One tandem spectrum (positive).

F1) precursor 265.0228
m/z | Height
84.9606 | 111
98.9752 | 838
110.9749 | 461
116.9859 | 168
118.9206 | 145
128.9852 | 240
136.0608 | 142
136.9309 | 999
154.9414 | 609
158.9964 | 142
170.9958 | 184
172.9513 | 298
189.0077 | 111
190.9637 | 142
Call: Likely inorganic or metal-containing ion. Confidence 0.80. Retention time: 0.2 min.

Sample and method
Sample origin: Homo sapiens
MS platform: maXis
Study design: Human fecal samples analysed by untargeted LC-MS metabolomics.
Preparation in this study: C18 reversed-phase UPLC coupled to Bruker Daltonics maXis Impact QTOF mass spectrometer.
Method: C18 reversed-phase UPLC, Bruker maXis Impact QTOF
Material: feces
Title: ONR - Human- QTOF
Repository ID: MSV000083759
